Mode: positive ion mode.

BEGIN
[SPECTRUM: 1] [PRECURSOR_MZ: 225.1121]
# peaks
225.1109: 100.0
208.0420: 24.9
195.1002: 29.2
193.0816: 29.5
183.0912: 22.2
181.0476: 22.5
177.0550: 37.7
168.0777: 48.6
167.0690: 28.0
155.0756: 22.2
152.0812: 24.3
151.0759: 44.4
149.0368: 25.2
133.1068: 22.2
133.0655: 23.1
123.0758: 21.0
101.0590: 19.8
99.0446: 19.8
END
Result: Ion formula probably C12H17O4+. Some main peaks are unassigned, so the spectrum may be mixed. Retention 2.8 min.

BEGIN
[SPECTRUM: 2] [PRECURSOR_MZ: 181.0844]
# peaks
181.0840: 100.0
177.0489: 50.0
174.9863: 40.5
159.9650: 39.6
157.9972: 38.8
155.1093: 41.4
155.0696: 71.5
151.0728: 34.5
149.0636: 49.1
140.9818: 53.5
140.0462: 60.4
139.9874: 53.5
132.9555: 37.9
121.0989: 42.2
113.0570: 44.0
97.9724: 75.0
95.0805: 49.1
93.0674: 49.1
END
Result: Ion formula probably C8H14NaO3+. A better scan would help confirm this. Some main peaks are unassigned, so the spectrum may be mixed. Retention 2.8 min.

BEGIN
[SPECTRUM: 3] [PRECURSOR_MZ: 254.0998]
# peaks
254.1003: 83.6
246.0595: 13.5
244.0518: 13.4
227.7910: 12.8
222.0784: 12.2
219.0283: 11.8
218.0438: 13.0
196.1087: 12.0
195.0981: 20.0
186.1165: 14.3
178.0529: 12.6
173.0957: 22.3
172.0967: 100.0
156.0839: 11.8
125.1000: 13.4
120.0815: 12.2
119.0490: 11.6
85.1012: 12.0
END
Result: The ion is C10H17NNaO5+. This ion alone may not settle the call. Retention 2.8 min.

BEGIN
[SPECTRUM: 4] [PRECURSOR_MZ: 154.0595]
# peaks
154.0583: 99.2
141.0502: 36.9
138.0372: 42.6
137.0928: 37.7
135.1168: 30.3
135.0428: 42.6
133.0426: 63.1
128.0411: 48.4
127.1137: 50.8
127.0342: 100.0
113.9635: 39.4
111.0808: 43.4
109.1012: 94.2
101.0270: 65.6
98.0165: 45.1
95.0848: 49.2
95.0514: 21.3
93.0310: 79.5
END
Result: Unknown. Retention 2.8 min.

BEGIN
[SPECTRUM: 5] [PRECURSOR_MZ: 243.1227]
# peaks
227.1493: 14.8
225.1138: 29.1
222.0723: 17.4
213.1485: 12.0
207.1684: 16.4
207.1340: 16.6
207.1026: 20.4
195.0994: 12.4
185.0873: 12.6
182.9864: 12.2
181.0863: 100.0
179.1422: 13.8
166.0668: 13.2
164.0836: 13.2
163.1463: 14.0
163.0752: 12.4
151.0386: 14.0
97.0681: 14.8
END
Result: C12H19O5+; most likely C12H18O5 as [M+H]+. No structure assigned. Some main peaks are unassigned, so the spectrum may be mixed. Retention 2.8 min.

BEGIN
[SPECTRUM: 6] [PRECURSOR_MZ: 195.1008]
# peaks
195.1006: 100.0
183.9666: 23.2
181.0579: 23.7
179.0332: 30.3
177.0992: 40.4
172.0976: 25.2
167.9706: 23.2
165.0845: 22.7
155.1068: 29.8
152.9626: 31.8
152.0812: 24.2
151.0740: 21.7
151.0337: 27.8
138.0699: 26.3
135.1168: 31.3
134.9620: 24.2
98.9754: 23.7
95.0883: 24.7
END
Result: Ion formula probably C11H15O3+. A better scan would help confirm this. Some main peaks are unassigned, so the spectrum may be mixed. Retention 2.9 min.

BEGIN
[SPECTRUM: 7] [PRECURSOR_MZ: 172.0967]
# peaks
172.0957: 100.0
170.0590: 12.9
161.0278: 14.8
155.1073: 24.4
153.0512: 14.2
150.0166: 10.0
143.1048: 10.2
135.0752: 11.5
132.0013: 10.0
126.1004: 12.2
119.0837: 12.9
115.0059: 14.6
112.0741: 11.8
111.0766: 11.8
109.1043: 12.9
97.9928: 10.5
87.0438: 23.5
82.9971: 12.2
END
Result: Ion formula probably C8H14NO3+. Some main peaks are unassigned, so the spectrum may be mixed. Retention 2.9 min.

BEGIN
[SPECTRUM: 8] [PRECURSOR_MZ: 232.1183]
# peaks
232.1159: 5.4 = C10H18NO5+ precursor
223.0392: 4.4
213.1021: 4.2
212.9773: 4.7
203.0598: 5.2
197.1207: 5.0
197.0481: 4.1
190.1067: 6.5 = C8H16NO4+
180.9910: 5.5
179.1050: 4.2
176.0610: 4.1
173.1020: 12.9
172.0973: 100.0 = C8H14NO3+
149.0005: 4.2
144.1030: 4.0 = C7H14NO2+
121.0311: 4.0
87.0455: 21.9
86.0603: 4.0 = C4H8NO+
END
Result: C10H18NO5+; most likely C10H17NO5 as [M+H]+. No structure assigned. Retention 2.9 min.

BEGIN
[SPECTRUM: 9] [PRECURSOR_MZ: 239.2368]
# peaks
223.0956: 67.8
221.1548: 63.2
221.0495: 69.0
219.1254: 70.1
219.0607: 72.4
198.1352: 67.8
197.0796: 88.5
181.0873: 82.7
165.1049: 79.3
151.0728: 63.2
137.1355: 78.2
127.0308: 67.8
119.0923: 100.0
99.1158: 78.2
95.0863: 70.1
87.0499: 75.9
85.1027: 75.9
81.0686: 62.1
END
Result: Ion formula probably C16H31O+. Some main peaks are unassigned, so the spectrum may be mixed. Retention 2.9 min.

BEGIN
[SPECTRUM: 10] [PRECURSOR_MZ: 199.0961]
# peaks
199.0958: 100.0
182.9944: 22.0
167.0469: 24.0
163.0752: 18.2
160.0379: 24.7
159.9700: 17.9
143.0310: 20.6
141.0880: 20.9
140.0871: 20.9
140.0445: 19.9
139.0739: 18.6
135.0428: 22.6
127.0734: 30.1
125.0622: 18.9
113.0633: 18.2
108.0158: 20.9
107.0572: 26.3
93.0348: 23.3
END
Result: The ion is C10H15O4+. A better scan would help confirm this. Some main peaks are unassigned, so the spectrum may be mixed. Retention 2.9 min.

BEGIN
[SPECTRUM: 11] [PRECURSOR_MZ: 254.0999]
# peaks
254.0994: 100.0 = C10H17NNaO5+ precursor
247.1178: 3.1
234.9974: 3.0
209.1493: 3.3
207.0654: 3.1
195.1051: 4.0
194.0808: 7.7 = C10H12NO3+
190.0919: 3.0
179.0688: 4.0 = C8H12NaO3+
173.0988: 11.7
172.0973: 87.2 = C8H14NO3+
149.1340: 3.2
127.1137: 3.1
126.1383: 3.2
113.0295: 3.9
112.0741: 3.7 = C4H11NNaO+
97.0661: 2.9
87.0428: 9.5
END
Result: C10H17NNaO5+; most likely C10H17NO5 as [M+Na]+. No structure assigned. This ion alone may not settle the call. Retention 2.9 min.

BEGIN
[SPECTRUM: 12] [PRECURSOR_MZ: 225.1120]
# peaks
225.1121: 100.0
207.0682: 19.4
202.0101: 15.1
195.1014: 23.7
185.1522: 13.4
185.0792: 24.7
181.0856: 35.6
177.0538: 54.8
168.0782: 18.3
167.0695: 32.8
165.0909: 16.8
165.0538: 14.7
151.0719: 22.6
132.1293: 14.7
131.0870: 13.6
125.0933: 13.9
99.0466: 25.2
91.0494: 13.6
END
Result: The ion is C12H17O4+. Retention 2.9 min.

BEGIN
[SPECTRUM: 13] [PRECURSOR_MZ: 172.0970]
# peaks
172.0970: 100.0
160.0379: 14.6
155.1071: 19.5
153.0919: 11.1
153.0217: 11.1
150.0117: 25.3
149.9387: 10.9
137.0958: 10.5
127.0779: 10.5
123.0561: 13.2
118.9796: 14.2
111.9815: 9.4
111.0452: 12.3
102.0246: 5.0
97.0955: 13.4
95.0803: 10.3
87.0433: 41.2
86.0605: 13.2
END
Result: C8H14NO3+; most likely C8H13NO3 as [M+H]+. No structure assigned. Retention 2.9 min.

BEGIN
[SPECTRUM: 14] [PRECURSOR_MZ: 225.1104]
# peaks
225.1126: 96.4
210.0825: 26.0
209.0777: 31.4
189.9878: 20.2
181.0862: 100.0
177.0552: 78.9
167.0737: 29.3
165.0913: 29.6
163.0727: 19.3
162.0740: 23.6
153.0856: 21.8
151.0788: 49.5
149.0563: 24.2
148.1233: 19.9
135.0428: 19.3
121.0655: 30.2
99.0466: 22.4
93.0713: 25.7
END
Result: No annotation. Retention 2.9 min.

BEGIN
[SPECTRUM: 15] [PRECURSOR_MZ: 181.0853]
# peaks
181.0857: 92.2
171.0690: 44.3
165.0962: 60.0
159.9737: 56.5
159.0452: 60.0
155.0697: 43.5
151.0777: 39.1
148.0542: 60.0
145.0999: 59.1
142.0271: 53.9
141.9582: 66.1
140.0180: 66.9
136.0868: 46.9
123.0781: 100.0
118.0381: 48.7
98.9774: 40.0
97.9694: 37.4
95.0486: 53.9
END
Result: The ion is C10H13O3+. A better scan would help confirm this. Some main peaks are unassigned, so the spectrum may be mixed. Retention 2.9 min.

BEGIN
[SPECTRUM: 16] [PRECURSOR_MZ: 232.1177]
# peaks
232.1193: 10.9 = C10H18NO5+ precursor
220.1420: 7.7
217.1049: 16.4
214.1802: 6.6
211.0177: 6.0
208.0564: 5.3
192.0982: 6.0
192.0403: 5.2
191.9962: 6.6
175.0863: 7.2
174.0803: 5.7
173.0948: 5.4
172.0960: 100.0 = C8H14NO3+
157.0914: 7.9
131.0916: 6.0
130.0898: 7.8
111.0787: 5.5
87.0446: 9.3 = C4H7O2+
END
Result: C10H18NO5+; most likely C10H17NO5 as [M+H]+. No structure assigned. Retention 2.9 min.

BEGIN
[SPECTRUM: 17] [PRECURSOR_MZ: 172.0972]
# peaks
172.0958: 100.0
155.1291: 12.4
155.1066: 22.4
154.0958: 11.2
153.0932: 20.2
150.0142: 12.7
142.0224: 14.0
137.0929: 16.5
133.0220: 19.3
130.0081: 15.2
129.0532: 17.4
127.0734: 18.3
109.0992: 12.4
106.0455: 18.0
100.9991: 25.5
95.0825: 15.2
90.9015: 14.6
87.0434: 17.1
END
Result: Ion formula probably C8H14NO3+. Some main peaks are unassigned, so the spectrum may be mixed. Retention 2.9 min.

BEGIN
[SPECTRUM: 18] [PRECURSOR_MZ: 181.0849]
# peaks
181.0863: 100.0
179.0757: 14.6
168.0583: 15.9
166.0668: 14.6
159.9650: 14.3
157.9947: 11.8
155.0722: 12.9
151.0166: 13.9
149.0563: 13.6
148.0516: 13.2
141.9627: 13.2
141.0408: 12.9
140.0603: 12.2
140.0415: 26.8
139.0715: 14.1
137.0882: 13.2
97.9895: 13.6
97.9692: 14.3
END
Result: The ion is C10H13O3+. A better scan would help confirm this. Some main peaks are unassigned, so the spectrum may be mixed. Retention 3.0 min.

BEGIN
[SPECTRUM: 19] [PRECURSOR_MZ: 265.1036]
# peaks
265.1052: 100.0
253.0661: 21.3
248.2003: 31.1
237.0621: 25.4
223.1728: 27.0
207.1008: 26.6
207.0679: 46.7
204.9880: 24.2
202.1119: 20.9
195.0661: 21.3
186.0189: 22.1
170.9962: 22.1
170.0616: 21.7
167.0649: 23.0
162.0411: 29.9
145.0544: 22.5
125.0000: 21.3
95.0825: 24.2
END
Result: Unknown. Retention 3.0 min.

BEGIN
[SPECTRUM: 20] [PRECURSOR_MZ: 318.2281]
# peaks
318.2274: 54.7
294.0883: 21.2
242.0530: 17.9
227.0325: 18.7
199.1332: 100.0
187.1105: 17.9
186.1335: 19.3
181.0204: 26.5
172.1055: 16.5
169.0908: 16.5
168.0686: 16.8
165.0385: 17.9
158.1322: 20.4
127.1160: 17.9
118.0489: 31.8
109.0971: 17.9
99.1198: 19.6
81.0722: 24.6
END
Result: Fragments with one fitting formula: 118.0489 C4H8NO3+. Retention 3.0 min.

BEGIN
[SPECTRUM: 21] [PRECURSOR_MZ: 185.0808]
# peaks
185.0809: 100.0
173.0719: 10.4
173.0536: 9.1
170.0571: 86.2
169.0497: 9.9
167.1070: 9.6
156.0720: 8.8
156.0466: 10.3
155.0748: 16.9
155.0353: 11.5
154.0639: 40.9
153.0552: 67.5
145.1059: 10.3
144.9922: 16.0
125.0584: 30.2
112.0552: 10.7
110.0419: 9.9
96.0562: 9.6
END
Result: C9H13O4+; most likely C9H12O4 as [M+H]+. No structure assigned. Retention 3.0 min.

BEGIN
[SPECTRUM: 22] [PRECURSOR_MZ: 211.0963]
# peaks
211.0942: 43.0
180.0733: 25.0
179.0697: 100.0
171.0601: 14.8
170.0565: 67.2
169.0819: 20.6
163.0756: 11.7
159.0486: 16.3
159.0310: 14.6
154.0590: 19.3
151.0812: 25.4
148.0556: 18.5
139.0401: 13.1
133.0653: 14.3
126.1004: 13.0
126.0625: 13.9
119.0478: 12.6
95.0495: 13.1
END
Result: The ion is C11H15O4+. Retention 3.0 min.

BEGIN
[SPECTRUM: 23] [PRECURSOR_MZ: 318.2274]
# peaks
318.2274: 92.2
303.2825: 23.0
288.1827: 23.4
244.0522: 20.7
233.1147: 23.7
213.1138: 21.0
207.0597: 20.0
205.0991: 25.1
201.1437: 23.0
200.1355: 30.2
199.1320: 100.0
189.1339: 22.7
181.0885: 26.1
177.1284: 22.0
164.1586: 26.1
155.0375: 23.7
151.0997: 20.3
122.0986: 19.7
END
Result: No confident match or formula. Retention 3.0 min.

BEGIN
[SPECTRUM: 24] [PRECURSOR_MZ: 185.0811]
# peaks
185.0814: 87.2 = C9H13O4+ precursor
171.0637: 8.3
170.0576: 100.0 = C8H10O4+•
169.0486: 7.3 = C8H9O4+
163.1114: 11.3
155.0682: 16.3
155.0334: 17.5 = C7H7O4+
155.0078: 7.9
154.0611: 19.8
153.0545: 42.5 = C8H9O3+
139.0421: 11.9
135.0428: 6.7
133.1000: 7.0
127.9961: 6.1
127.0398: 18.9 = C6H7O3+
126.0624: 6.4
125.0592: 31.5 = C7H9O2+
96.0562: 7.2
END
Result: C9H13O4+; most likely C9H12O4 as [M+H]+. No structure assigned. Retention 3.0 min.
Possible structures for C9H12O4 [M+H]+ (probability): 0.10 ubiquinol-0, COc1c(O)cc(C)c(O)c1OC | 0.08 2,3,5-trimethoxyphenol, COc1cc(O)c(OC)c(OC)c1 | 0.06 2,4,5-trimethoxyphenol, COc1cc(OC)c(OC)cc1O | 0.76 something else

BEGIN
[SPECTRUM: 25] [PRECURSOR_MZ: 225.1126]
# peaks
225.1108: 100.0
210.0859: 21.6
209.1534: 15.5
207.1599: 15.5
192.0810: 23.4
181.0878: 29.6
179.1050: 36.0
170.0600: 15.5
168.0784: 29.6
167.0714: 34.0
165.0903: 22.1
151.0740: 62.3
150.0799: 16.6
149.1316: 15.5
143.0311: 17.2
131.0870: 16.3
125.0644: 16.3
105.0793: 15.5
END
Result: The ion is C12H17O4+. A better scan would help confirm this. Retention 3.0 min.

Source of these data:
Organism or sample type: Homo sapiens
MS platform: maXis
Study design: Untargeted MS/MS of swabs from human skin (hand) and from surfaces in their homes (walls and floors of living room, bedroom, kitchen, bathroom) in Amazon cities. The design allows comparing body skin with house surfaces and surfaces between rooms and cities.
Preparation in this study: Swab samples extracted and analysed by LC-MS/MS on a maXis QTOF instrument; samples run in 96-well plates.
Material: skin of right hand
Data set: Amazon skin and environmental samples
Repository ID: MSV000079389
